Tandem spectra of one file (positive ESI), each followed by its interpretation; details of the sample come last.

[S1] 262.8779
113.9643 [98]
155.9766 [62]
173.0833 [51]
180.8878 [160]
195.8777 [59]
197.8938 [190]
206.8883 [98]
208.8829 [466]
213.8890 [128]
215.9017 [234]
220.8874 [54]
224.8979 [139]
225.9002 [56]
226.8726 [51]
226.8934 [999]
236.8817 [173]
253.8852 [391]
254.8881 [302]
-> Likely inorganic or metal-containing ion. RT = 11.3 min

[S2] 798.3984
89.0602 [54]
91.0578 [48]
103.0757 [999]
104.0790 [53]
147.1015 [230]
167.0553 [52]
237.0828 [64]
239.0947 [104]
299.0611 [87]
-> By mass alone: 103.0757 C5H11O2+, 89.0602 C4H9O2+. RT = 9.8 min

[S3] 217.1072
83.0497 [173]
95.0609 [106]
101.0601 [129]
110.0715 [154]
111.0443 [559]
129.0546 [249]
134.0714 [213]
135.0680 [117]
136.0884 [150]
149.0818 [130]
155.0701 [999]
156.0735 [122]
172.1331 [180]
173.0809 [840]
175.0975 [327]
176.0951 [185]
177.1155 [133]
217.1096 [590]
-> Neutral losses: C2H2O to 175.0975. By mass alone: 134.0714 C7H8N3+, 110.0715 C5H8N3+, 101.0601 C5H9O2+, 95.0609 C5H7N2+, 83.0497 C5H7O+. Possible markers: 110.0715 (histidine immonium). RT = 10.3 min

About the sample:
Organism: Homo sapiens
Instrument: Q Exactive
Study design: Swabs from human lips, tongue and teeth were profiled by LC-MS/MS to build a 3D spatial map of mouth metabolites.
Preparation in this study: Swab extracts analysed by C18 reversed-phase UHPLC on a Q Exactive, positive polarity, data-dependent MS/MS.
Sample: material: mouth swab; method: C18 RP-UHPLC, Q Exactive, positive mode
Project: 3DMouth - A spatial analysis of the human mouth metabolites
